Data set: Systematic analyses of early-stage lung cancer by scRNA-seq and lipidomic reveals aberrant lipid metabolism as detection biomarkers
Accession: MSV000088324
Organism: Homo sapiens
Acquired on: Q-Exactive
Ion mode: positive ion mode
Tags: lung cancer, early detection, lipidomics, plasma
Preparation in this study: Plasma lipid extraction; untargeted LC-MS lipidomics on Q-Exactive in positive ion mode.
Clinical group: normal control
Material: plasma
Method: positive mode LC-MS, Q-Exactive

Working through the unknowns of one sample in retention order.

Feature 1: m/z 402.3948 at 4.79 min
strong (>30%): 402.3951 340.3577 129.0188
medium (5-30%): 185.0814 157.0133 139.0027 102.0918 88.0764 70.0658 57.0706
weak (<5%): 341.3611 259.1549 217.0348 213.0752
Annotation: Fragments with one fitting formula: 88.0764 C4H10NO+, 70.0658 C4H8N+, 57.0706 C4H9+.

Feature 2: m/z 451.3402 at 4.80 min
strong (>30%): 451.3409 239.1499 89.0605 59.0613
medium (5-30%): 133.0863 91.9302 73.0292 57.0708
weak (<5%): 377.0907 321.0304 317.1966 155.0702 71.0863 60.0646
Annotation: Formula candidates: C22H47N2O7+ (score 0.09, explains 73%). Fragments with one fitting formula: 89.0605 C4H9O2+, 73.0292 C3H5O2+, 71.0863 C5H11+, 59.0613 C2H7N2+, 57.0708 C4H9+.

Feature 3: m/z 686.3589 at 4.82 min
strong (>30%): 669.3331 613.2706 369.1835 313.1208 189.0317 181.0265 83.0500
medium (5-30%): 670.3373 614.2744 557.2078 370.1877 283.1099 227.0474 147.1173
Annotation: Likely formula C34H54O9P2 ([M+NH4]+, ion C34H58NO9P2+).
Peaks: m/z 669.3331 C34H55O9P2+; m/z 613.2706 C30H47O9P2+; m/z 557.2078 C26H39O9P2+; m/z 369.1835 C19H30O5P+; m/z 313.1208 C15H22O5P+; m/z 283.1099 C14H20O4P+; m/z 227.0474 C10H12O4P+; m/z 189.0317 C7H10O4P+; m/z 181.0265 C5H10O5P+; m/z 147.1173 C11H15+; m/z 83.0500 C5H7O+

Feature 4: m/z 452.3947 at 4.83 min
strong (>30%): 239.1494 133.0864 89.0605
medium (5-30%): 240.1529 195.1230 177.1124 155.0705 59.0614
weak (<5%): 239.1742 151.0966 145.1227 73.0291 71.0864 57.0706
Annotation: Likely CCCCCCCCCCCCCCOCCOCCOCCOCCOCCO or a close isomer (C24H50O6, [M+NH4]+). Likely class: Organooxygen compounds.
Ranked candidates for C24H50O6 [M+NH4]+: CCCCCCCCCCCCCCOCCOCCOCCOCCOCCO 0.74; none of these 0.26
Peaks: m/z 239.1494 C10H23O6+; m/z 195.1230 C8H19O5+; m/z 155.0705 C8H11O3+; m/z 73.0291 C3H5O2+

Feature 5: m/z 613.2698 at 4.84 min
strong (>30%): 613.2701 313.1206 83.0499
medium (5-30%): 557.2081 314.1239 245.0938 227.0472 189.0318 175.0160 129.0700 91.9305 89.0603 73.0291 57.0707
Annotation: Precursor loses C4H8 to 557.2081. Fragments with one fitting formula: 89.0603 C4H9O2+, 73.0291 C3H5O2+, 57.0707 C4H9+.

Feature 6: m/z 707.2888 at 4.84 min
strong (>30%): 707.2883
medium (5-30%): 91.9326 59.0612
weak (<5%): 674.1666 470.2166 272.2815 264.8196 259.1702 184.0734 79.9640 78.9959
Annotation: Ion formula probably C34H54KO9P2+. This ion alone may not settle the call.

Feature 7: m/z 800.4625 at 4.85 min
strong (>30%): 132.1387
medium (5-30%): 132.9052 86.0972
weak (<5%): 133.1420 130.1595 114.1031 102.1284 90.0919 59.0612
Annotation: Fragments with one fitting formula: 132.1387 C7H18NO+, 86.0972 C5H12N+.

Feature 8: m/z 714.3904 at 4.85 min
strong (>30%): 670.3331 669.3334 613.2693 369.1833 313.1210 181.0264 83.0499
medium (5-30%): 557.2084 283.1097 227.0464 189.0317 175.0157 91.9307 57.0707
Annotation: Precursor loses C2H7N to 669.3334. Fragments with one fitting formula: 57.0707 C4H9+.

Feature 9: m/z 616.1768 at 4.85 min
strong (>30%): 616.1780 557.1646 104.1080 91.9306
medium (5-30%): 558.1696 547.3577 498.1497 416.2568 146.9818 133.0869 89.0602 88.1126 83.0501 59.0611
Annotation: Fragments with one fitting formula: 104.1080 C5H14NO+, 89.0602 C4H9O2+, 88.1126 C5H14N+, 59.0611 C2H7N2+.

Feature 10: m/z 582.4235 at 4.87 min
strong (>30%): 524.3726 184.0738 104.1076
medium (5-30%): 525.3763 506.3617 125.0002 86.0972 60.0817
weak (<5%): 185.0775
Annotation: Fragments with one fitting formula: 104.1076 C5H14NO+, 86.0972 C5H12N+, 60.0817 C3H10N+.

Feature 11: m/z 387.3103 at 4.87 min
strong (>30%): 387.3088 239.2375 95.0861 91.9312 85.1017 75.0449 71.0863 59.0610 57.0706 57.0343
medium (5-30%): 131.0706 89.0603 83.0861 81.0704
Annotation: Likely formula C22H42O5 ([M+H]+, ion C22H43O5+).
Peaks: m/z 387.3088 C22H43O5+ precursor; m/z 239.2375 C16H31O+; m/z 131.0706 C6H11O3+; m/z 95.0861 C7H11+; m/z 85.1017 C6H13+; m/z 83.0861 C6H11+; m/z 81.0704 C6H9+; m/z 75.0449 C3H7O2+; m/z 71.0863 C5H11+; m/z 57.0706 C4H9+; m/z 57.0343 C3H5O+

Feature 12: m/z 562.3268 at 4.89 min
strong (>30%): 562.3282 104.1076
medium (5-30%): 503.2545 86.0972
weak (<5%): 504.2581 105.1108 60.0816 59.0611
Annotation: A weak lead: LPC 18:0, C26H54NO7P, [M+K]+.
Peaks: m/z 562.3282 C26H54KNO7P+ precursor; m/z 503.2545 C23H45KO7P+; m/z 104.1076 C5H14NO+; m/z 86.0972 C5H12N+

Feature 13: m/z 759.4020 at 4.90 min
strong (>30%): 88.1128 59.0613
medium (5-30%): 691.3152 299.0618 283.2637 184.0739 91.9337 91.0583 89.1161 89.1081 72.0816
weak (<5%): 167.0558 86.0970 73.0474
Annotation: Fragments with one fitting formula: 89.1081 C4H13N2+, 88.1128 C5H14N+, 72.0816 C4H10N+, 59.0613 C2H7N2+.

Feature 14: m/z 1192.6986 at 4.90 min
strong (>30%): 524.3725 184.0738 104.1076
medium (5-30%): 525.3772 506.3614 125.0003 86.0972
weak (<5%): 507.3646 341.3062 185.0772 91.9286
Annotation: Fragments with one fitting formula: 104.1076 C5H14NO+, 86.0972 C5H12N+.

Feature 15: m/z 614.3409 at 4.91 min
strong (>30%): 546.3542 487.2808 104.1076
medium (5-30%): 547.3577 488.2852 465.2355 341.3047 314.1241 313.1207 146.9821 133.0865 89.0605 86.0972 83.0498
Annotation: Fragments with one fitting formula: 104.1076 C5H14NO+, 89.0605 C4H9O2+, 86.0972 C5H12N+.

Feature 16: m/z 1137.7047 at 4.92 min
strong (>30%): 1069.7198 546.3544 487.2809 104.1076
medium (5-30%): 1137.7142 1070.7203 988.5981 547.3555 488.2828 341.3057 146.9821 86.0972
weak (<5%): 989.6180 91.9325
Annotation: Fragments with one fitting formula: 104.1076 C5H14NO+, 86.0972 C5H12N+.

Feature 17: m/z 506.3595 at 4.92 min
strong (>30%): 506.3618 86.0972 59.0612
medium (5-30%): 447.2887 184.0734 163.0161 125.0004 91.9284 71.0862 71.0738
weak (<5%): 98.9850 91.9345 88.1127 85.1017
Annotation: Ion formula probably C26H53NO6P+. Likely class: Glycerophospholipids. A better scan would help confirm this.
Peaks: m/z 506.3618 C26H53NO6P+ precursor; m/z 447.2887 C23H44O6P+; m/z 184.0734 C5H15NO4P+; m/z 163.0161 C5H8O4P+; m/z 125.0004 C2H6O4P+; m/z 98.9850 H4O4P+; m/z 88.1127 C5H14N+; m/z 86.0972 C5H12N+; m/z 71.0862 C5H11+

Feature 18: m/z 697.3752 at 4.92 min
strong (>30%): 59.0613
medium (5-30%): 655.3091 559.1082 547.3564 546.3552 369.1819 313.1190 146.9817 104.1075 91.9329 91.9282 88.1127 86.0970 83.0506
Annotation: Fragments with one fitting formula: 104.1075 C5H14NO+, 88.1127 C5H14N+, 86.0970 C5H12N+, 83.0506 C5H7O+, 59.0613 C2H7N2+.

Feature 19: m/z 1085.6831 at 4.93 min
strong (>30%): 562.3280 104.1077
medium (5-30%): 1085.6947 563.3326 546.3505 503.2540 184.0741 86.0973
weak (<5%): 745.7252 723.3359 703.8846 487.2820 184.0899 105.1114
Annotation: Fragments with one fitting formula: 104.1077 C5H14NO+, 86.0973 C5H12N+.

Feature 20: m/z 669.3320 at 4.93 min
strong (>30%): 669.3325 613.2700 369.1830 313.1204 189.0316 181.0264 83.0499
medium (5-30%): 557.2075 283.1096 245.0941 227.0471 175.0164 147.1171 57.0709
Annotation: Likely formula C34H54O9P2 ([M+H]+, ion C34H55O9P2+).
Ranked candidates for C34H54O9P2 [M+H]+: COP(=O)(OCC1(CO)COP(=O)(Oc2ccc(C(C)(C)C)cc2C(C)(C)C)OC1)Oc1ccc(C(C)(C)C)cc1C(C)(C)C (in silico) 0.19; none of these 0.81
Peaks: m/z 669.3325 C34H55O9P2+ precursor; m/z 613.2700 C30H47O9P2+; m/z 557.2075 C26H39O9P2+; m/z 369.1830 C19H30O5P+; m/z 313.1204 C15H22O5P+; m/z 283.1096 C14H20O4P+; m/z 245.0941 C11H18O4P+; m/z 227.0471 C10H12O4P+; m/z 189.0316 C7H10O4P+; m/z 181.0264 C5H10O5P+; m/z 175.0164 C6H8O4P+; m/z 147.1171 C11H15+; m/z 83.0499 C5H7O+; m/z 57.0709 C4H9+

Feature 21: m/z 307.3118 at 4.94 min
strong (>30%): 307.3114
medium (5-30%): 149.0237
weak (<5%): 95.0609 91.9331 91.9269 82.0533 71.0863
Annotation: Fragments with one fitting formula: 95.0609 C5H7N2+, 71.0863 C5H11+.

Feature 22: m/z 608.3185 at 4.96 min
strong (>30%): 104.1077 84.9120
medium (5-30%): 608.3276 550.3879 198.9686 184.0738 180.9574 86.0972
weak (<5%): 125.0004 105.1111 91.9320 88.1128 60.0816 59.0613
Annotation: Ion formula probably C28H51NO11P+.
Ranked candidates for C28H50NO11P [M+H]+: 2-(prostaglandin G2)-glycero-3-phosphocholine, CCCCCC(C=CC1C2CC(OO2)C1CC=CCCCC(=O)OC(CO)COP(=O)([O-])OCC[N+](C)(C)C)OO 0.27; none of these 0.73
Peaks: m/z 608.3276 C28H51NO11P+ precursor; m/z 184.0738 C5H15NO4P+; m/z 104.1077 C5H14NO+; m/z 86.0972 C5H12N+

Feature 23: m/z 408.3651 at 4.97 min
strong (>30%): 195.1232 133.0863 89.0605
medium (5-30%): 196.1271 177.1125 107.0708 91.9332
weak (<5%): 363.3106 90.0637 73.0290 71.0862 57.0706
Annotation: [M+NH4]+ of C22H46O5; a weak lead is 2-[2-[2-(2-tetradecoxyethoxy)ethoxy]ethoxy]ethanol, CCCCCCCCCCCCCCOCCOCCOCCOCCO or something close to it. Likely class: Organooxygen compounds.
Ranked candidates for C22H46O5 [M+NH4]+: 2-[2-[2-(2-tetradecoxyethoxy)ethoxy]ethoxy]ethanol, CCCCCCCCCCCCCCOCCOCCOCCOCCO 0.63; none of these 0.37
Peaks: m/z 195.1232 C8H19O5+; m/z 107.0708 C4H11O3+

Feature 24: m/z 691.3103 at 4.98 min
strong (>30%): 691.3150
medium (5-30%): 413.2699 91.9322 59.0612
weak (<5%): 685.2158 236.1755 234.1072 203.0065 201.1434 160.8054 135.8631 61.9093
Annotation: Ion formula probably C34H54NaO9P2+. This ion alone may not settle the call.

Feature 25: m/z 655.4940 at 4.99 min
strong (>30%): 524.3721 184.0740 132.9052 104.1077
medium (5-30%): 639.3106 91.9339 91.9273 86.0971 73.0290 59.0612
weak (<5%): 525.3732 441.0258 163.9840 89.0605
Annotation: Fragments with one fitting formula: 104.1077 C5H14NO+, 86.0971 C5H12N+, 73.0290 C3H5O2+, 59.0612 C2H7N2+.

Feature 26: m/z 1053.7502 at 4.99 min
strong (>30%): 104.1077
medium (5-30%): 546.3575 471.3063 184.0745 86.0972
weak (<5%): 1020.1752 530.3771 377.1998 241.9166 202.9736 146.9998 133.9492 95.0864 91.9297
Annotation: Fragments with one fitting formula: 104.1077 C5H14NO+, 86.0972 C5H12N+.

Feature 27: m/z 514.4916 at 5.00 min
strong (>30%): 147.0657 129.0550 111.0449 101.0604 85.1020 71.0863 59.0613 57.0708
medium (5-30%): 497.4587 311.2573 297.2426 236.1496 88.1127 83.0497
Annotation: Fragments with one fitting formula: 88.1127 C5H14N+, 85.1020 C6H13+, 71.0863 C5H11+, 59.0613 C2H7N2+, 57.0708 C4H9+.

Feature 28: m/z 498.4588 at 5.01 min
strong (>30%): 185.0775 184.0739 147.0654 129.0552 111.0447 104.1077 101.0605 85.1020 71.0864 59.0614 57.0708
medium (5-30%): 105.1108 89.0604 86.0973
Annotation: Fragments with one fitting formula: 104.1077 C5H14NO+, 89.0604 C4H9O2+, 86.0973 C5H12N+, 85.1020 C6H13+, 71.0864 C5H11+, 59.0614 C2H7N2+, 57.0708 C4H9+.

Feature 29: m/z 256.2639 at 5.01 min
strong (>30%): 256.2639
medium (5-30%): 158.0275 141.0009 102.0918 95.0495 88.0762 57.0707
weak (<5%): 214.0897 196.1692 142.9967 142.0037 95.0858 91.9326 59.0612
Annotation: Ion formula probably C16H34NO+.
